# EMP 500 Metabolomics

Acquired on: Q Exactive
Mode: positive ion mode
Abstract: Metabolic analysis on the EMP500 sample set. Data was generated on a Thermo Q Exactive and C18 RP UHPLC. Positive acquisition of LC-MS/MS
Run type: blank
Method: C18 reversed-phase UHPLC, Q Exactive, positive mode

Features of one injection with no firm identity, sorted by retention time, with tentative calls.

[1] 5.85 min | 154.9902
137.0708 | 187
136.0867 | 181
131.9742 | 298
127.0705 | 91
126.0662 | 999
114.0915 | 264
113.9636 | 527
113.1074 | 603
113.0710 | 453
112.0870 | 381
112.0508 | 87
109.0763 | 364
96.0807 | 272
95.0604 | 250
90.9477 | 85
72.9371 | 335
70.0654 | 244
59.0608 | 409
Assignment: Likely iron adduct ion: FeC4H7N2O+. Estimated probability 0.93.

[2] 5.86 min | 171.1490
171.1492 | 828 precursor
130.0612 | 999
129.1023 | 18
128.1433 | 38
113.0344 | 15
112.0757 | 45 C6H10NO+ (C3H9N lost)
111.0555 | 44
100.1121 | 565 C6H14N+ (C3H5NO lost)
89.0710 | 731 C3H9N2O+ (C6H10 lost)
85.0762 | 20
85.0399 | 14
83.0857 | 126 C6H11+ (C3H8N2O lost)
72.0810 | 59 C4H10N+ (C5H9NO lost)
72.0446 | 460 C3H6NO+ (C6H13N lost)
70.0402 | 18
60.0447 | 13
59.0608 | 47 C2H7N2+
55.0548 | 23
Assignment: Ion C9H19N2O+, likely [M+H]+ of C9H18N2O; structure open. Estimated probability 0.92.

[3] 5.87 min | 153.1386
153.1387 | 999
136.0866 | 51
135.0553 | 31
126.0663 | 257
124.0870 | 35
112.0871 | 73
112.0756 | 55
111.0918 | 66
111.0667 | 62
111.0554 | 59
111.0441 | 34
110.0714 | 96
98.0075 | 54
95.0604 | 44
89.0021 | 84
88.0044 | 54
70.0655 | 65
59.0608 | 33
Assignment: The ion is C9H17N2+. Another ion of the same compound would help confirm this.

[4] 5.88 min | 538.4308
300.3071 | 51
299.3043 | 202
283.2832 | 320
283.1743 | 211 C12H27O7+
282.2787 | 883 C18H36NO+
281.2946 | 300
264.2676 | 83 C18H34N+
235.8043 | 47
214.9815 | 50
177.1126 | 68
133.0859 | 467
120.1365 | 41
89.0598 | 999
85.1014 | 210 C6H13+
79.0623 | 42
73.0286 | 694 C3H5O2+
71.0858 | 276 C5H11+
57.0704 | 229 C4H9+
Assignment: Ion formula probably C28H60NO8+. Estimated probability 0.82.

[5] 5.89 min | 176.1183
176.1181 | 999 precursor
159.0672 | 40
158.0721 | 56
148.0882 | 29
136.1005 | 46 C8H12N2+•
136.0873 | 42 C7H10N3+ (C3H4 lost)
135.0915 | 83 C8H11N2+ (C2H3N lost)
135.0324 | 47
134.0716 | 51 C7H8N3+ (C3H6 lost)
133.0762 | 28 C8H9N2+ (C2H5N lost)
118.0867 | 36
94.0651 | 33 C6H8N+ (C4H6N2 lost)
87.0447 | 37
83.0494 | 35
Assignment: Ion formula probably C10H14N3+. Estimated probability 0.86.

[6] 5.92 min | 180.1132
180.1132 | 999 precursor
164.0817 | 257 C8H10N3O+ (CH4 lost)
163.0866 | 234 C9H11N2O+ (NH3 lost)
162.1026 | 69 C9H12N3+ (H2O lost)
139.9881 | 153
139.0983 | 126
139.0869 | 169 C7H11N2O+ (C2H3N lost)
139.0268 | 141
138.1028 | 392 C7H12N3+ (C2H2O lost)
138.0666 | 149 C6H8N3O+ (C3H6 lost)
136.0869 | 68 C7H10N3+ (C2H4O lost)
135.0917 | 143 C8H11N2+ (CH3NO lost)
126.0659 | 213 C5H8N3O+ (C4H6 lost)
121.0762 | 222 C7H9N2+ (C2H5NO lost)
116.9720 | 451
111.9684 | 148
97.0760 | 153 C5H9N2+ (C4H5NO lost)
73.0289 | 73
Assignment: Ion formula probably C9H14N3O+. This scan alone may not settle the call. Estimated probability 0.73.

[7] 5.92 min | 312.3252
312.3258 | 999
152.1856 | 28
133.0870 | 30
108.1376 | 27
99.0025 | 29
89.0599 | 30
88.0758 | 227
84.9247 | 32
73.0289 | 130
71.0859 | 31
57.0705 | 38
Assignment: Ion formula probably C20H42NO+.

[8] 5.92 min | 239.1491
239.1517 | 84 precursor
195.1230 | 100 C8H19O5+ (C2H4O lost)
180.0383 | 85
133.0860 | 321 C6H13O3+ (*CCOCCOCCO)
96.9349 | 50
89.0598 | 999 C4H9O2+ (*CCOCCO)
87.0440 | 67 C4H7O2+
77.0304 | 48
75.0246 | 51
73.0287 | 289 C3H5O2+
72.9988 | 49
Assignment: [M+H]+ of C10H22O6, probably pentaethylene glycol, OCCOCCOCCOCCOCCO. Estimated probability 0.86.
Structure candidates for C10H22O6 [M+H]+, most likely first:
pentaethylene glycol, OCCOCCOCCOCCOCCO (0.86)
not listed (0.14)

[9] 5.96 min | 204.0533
176.1181 | 29
163.0983 | 43
163.0861 | 30
163.0743 | 26
162.9074 | 179
162.1026 | 54
162.0429 | 999 C6H9KN3+ (C2H2O lost)
145.0765 | 30
144.0652 | 28
139.0266 | 225 C4H8KN2O+ (C4H3N lost)
138.0551 | 102
126.0553 | 52
121.0761 | 24
121.0164 | 145 C4H6KN2+ (C4H5NO lost)
113.9637 | 33
95.0853 | 21
84.0448 | 29
69.8917 | 22
Assignment: Ion C8H11KN3O+, likely [M+K]+ of C8H11N3O; structure open. Another ion of the same compound would help confirm this. Estimated probability 0.73.

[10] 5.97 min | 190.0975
190.0965 | 999 precursor
173.0816 | 50
172.0865 | 45 C10H10N3+ (H2O lost)
162.1019 | 23 C9H12N3+ (CO lost)
150.0544 | 46
149.0819 | 37
149.0701 | 43 C8H9N2O+ (C2H3N lost)
149.0227 | 14
148.0868 | 186 C8H10N3+ (C2H2O lost)
147.0912 | 19 C9H11N2+ (HNCO lost)
125.0710 | 408 C6H9N2O+ (C4H3N lost)
121.9660 | 51
118.0863 | 102
107.0604 | 400 C6H7N2+ (C4H5NO lost)
104.0082 | 20
84.0445 | 196 C4H6NO+
73.0287 | 139
66.0342 | 103 C4H4N+
Assignment: Ion C10H12N3O+, likely [M+H]+ of C10H11N3O; structure open. Estimated probability 0.72.
Structure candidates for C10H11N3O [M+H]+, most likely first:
Cc1cc(C)n2c(=O)cc(C)nc2n1 (in silico) (0.12)
not listed (0.88)

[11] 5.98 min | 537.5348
443.8951 | 36
299.3055 | 255 C18H39N2O+
283.2827 | 38
282.2783 | 999 C18H36NO+
281.2948 | 271 C18H37N2+
223.7817 | 19
189.2118 | 21
117.9097 | 19
71.0862 | 21
59.0495 | 22
57.0706 | 21
Assignment: [M+H]+ of C34H68N2O2; a weak lead is N-[2-(hexadecanoylamino)ethyl]hexadecanamide, CCCCCCCCCCCCCCCC(=O)NCCNC(=O)CCCCCCCCCCCCCCC or something close to it. Likely class: Fatty Acyls. Estimated probability 0.67.
Structure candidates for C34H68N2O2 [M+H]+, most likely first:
N-[2-(hexadecanoylamino)ethyl]hexadecanamide, CCCCCCCCCCCCCCCC(=O)NCCNC(=O)CCCCCCCCCCCCCCC (0.67)
not listed (0.33)
